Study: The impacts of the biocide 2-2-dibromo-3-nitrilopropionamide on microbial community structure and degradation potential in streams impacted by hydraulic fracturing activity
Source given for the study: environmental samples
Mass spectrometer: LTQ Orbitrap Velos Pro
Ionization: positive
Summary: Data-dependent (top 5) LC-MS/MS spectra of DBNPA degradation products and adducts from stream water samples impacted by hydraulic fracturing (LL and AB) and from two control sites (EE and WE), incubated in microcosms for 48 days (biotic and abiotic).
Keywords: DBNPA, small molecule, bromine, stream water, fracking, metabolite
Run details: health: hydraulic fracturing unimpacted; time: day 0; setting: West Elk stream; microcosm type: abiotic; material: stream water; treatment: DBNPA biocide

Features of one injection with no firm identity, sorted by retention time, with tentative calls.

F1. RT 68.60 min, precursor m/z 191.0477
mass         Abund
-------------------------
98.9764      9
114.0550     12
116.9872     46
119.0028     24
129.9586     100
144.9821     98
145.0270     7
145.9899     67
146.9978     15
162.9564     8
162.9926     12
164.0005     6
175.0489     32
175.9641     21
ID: Reads as metal adduct ion. Estimated probability 0.59.

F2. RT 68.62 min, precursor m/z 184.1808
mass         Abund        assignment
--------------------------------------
96.0807      24           C6H10N+ loss of C4H12N2
98.0964      36           C6H12N+ loss of C4H10N2
106.0365     8
113.1073     52           C6H13N2+ loss of C4H9N
114.0914     8
124.0760     6
126.0912     10
126.1274     13           C8H16N+ loss of C2H6N2
136.0057     11
139.1230     100          C8H15N2+ loss of C2H7N
140.1071     53
166.1227     19
166.1422     9
167.1544     29           C10H19N2+ loss of NH3
ID: Tentative composition C10H22N3+. Another ion of the same compound would help confirm this. Estimated probability 0.85.

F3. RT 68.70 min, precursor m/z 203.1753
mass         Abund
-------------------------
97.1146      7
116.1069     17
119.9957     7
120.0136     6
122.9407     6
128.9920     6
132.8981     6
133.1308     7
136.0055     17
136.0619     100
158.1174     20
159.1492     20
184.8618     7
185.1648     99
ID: Mass differences fit H2O to 185.1648, C2H7N to 158.1174.

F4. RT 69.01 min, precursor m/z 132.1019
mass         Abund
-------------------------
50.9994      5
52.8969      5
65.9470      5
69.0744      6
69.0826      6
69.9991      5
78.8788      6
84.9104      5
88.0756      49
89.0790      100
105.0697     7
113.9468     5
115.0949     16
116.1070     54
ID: C6H14NO2+; most likely C6H13NO2 as [M+H]+. No structure assigned. Much of the strong signal is not assigned to this ion.

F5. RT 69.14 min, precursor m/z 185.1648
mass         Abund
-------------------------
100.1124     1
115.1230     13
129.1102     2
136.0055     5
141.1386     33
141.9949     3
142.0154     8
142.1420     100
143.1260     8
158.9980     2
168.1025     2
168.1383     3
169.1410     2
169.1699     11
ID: Composition C10H21N2O+; not identified further. Much of the strong signal is not assigned to this ion.

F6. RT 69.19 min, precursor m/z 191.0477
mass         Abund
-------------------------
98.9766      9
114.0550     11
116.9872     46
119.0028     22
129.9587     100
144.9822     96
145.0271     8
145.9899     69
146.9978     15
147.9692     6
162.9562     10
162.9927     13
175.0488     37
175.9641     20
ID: Reads as metal adduct ion. Estimated probability 0.59.

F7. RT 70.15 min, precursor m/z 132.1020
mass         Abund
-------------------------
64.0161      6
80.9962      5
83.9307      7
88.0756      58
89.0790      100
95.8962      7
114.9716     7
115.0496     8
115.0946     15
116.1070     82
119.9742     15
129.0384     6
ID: C6H14NO2+; most likely C6H13NO2 as [M+H]+. No structure assigned.

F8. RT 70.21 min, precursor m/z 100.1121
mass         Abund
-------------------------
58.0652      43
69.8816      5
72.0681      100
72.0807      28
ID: C6H14N+; most likely C6H13N as [M+H]+. No structure assigned. Much of the strong signal is not assigned to this ion.

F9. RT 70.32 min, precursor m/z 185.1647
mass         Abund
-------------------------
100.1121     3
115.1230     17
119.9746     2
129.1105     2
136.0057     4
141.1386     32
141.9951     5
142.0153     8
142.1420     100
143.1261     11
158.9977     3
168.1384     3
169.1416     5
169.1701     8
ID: Composition C10H21N2O+; not identified further. Much of the strong signal is not assigned to this ion.

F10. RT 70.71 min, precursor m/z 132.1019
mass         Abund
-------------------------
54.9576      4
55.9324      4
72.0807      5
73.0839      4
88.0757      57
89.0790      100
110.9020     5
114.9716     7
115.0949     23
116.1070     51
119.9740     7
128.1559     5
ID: C6H14NO2+; most likely C6H13NO2 as [M+H]+. No structure assigned. Much of the strong signal is not assigned to this ion.

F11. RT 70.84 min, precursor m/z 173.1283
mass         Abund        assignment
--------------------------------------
70.0651      15           C4H8N+ loss of C4H9NO2
86.0838      19
87.0916      100          C4H11N2+ loss of C4H6O2
100.1122     11           C6H14N+ loss of C2H3NO2
111.0918     24           C6H11N2+ loss of C2H6O2
112.0756     11           C6H10NO+ loss of C2H7NO
114.0914     32           C6H12NO+ loss of C2H5NO
119.9741     10
128.1434     23
130.9665     15
136.0055     10
141.1021     10           C7H13N2O+ loss of CH4O
155.0704     36
155.1179     71           C8H15N2O+ loss of H2O
ID: C8H17N2O2+; most likely C8H16N2O2 as [M+H]+. No structure assigned. Estimated probability 0.90.

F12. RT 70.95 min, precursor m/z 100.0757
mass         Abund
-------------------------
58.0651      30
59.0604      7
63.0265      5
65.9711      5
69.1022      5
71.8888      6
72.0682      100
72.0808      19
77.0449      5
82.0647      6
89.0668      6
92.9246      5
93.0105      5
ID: Composition C5H10NO+; not identified further. Much of the strong signal is not assigned to this ion.

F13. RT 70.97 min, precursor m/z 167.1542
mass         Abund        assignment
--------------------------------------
67.9166      4
70.0176      4
96.0811      8            C6H10N+ loss of C4H9N
100.9051     3
119.9741     13
122.0965     8            C8H12N+ loss of C2H7N
124.1116     5            C8H14N+ loss of C2H5N
125.1073     33           C7H13N2+ loss of C3H6
126.1275     7            C8H16N+ loss of C2H3N
129.0896     4
139.0866     9
139.1231     28           C8H15N2+ loss of C2H4
149.0963     7
167.1543     100          C10H19N2+ precursor
ID: Tentative composition C10H19N2+. Estimated probability 0.83.
